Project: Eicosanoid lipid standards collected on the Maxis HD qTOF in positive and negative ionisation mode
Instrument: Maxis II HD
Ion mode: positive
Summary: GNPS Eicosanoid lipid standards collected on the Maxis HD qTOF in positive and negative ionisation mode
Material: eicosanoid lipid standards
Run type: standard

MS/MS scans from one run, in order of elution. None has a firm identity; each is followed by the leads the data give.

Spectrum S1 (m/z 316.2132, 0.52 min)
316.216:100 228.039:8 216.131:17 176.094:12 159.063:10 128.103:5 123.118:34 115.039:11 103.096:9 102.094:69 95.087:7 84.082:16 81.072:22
C16H30NO5+; most likely C16H29NO5 as [M+H]+. No structure assigned.
Peak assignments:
- m/z 81.072 C6H9+
- m/z 84.082 C5H10N+
- m/z 95.087 C7H11+
- m/z 102.094 C5H12NO+
- m/z 115.039 C5H7O3+
- m/z 123.118 C9H15+
- m/z 176.094 C7H14NO4+
- m/z 316.216 precursor
Structure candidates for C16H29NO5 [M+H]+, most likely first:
- COC(=O)CCC(=O)OCCN1C(C)(C)CC(O)CC1(C)C (11%)
- CC1(C)CC(OC(=O)CCCC(=O)O)CC(C)(C)N1CCO (in silico) (3%)
- COC(=O)CCC(=O)OC1CC(C)(C)N(CCO)C(C)(C)C1 (in silico) (3%)
- other (83%)

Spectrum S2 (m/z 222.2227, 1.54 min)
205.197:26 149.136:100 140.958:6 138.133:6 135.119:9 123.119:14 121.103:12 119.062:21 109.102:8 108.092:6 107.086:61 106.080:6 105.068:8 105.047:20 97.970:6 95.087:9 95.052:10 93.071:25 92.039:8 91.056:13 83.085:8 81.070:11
The ion is C15H28N+.
Peak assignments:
- m/z 81.070 C6H9+
- m/z 83.085 C6H11+
- m/z 91.056 C7H7+
- m/z 93.071 C7H9+
- m/z 95.087 C7H11+
- m/z 107.086 C8H11+
- m/z 109.102 C8H13+
- m/z 121.103 C9H13+
- m/z 123.119 C9H15+ (C6H13N lost)
- m/z 135.119 C10H15+ (C5H13N lost)
- m/z 205.197 C15H25+ (NH3 lost)

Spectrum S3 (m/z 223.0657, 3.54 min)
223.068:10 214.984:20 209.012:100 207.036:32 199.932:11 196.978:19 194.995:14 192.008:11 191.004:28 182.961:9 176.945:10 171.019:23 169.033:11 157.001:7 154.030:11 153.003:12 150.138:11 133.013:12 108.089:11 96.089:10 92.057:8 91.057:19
Precursor loses 3 H2O to 169.033.

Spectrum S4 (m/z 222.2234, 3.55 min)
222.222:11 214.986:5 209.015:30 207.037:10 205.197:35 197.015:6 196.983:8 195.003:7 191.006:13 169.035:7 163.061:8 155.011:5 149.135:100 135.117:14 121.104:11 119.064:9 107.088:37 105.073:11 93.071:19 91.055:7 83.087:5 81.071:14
The ion is C15H28N+. A better scan would help confirm this.
Peak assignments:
- m/z 81.071 C6H9+
- m/z 83.087 C6H11+
- m/z 91.055 C7H7+
- m/z 93.071 C7H9+
- m/z 135.117 C10H15+ (C5H13N lost)
- m/z 149.135 C11H17+ (C4H11N lost)
- m/z 205.197 C15H25+ (NH3 lost)
- m/z 222.222 precursor

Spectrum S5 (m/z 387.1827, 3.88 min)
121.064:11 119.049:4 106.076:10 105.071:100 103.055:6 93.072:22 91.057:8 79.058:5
Tentatively Cc1ccc(C2OC3COC(c4ccc(C)cc4)OC3C(C(O)CO)O2)cc1 (C22H26O6, [M+H]+).
Peak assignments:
- m/z 93.072 C7H9+
- m/z 103.055 C8H7+
- m/z 105.071 C8H9+
- m/z 119.049 C8H7O+
- m/z 121.064 C8H9O+
Structure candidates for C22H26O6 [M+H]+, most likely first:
- Cc1ccc(C2OC3COC(c4ccc(C)cc4)OC3C(C(O)CO)O2)cc1 (50%)
- Cc1ccc(C2OCC(C3OC(c4ccc(C)cc4)OC3C(O)CO)O2)cc1 (5%)
- Cc1ccc(C2OCC(C(O)C(O)C3COC(c4ccc(C)cc4)O3)O2)cc1 (4%)
- other (41%)

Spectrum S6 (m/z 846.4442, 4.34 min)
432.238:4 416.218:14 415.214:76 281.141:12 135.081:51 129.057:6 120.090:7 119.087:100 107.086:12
Small ions: 119.087 C9H11+, 107.086 C8H11+.

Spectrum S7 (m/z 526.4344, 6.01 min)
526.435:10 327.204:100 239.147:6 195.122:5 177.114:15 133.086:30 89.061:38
C27H60NO8+; most likely C27H56O8 as [M+NH4]+. No structure assigned. Class: Organooxygen compounds.
Peak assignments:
- m/z 195.122 C8H19O5+
- m/z 327.204 C14H31O8+
- m/z 526.435 precursor

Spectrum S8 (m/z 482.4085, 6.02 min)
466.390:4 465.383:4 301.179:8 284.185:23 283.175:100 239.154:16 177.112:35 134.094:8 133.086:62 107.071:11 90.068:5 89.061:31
C25H56NO7+; most likely C25H52O7 as [M+NH4]+. No structure assigned.
Peak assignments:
- m/z 107.071 C4H11O3+
- m/z 283.175 C12H27O7+
- m/z 465.383 C25H53O7+ (NH3 lost)
Structure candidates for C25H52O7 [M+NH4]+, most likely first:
- CCCCCCCCCCCCCOCCOCCOCCOCCOCCOCCO (24%)
- CCCCCCCCCCCC(C)OCCOCCOCCOCCOCCOCCO (in silico) (8%)
- other (68%)

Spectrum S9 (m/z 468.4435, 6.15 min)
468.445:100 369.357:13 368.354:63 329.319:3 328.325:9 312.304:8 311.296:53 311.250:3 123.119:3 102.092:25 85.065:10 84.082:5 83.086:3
Tentatively CCCCCCCCCCCCCCCCCC(=O)OCCN1C(C)(C)CC(O)CC1(C)C or a related isomer (C29H57NO3, [M+H]+). Class: Fatty Acyls.
Peak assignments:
- m/z 83.086 C6H11+
- m/z 84.082 C5H10N+
- m/z 85.065 C5H9O+
- m/z 102.092 C5H12NO+
- m/z 123.119 C9H15+
- m/z 311.296 C20H39O2+
- m/z 328.325 C20H42NO2+
- m/z 368.354 C23H46NO2+
- m/z 468.445 precursor
Structure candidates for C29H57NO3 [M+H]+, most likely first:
- CCCCCCCCCCCCCCCCCC(=O)OCCN1C(C)(C)CC(O)CC1(C)C (60%)
- other (40%)

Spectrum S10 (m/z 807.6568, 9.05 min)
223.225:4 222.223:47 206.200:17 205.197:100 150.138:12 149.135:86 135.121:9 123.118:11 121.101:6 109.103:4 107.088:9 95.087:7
Small ions: 149.135 C11H17+, 123.118 C9H15+, 107.088 C8H11+, 95.087 C7H11+.

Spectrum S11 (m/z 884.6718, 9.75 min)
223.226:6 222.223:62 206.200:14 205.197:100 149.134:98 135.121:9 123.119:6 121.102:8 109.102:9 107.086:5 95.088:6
Small ions: 149.134 C11H17+, 123.119 C9H15+, 95.088 C7H11+.

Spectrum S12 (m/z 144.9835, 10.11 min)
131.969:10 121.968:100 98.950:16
The ion is C5H2N2NaS+. Much of the strong signal is not assigned to this ion.
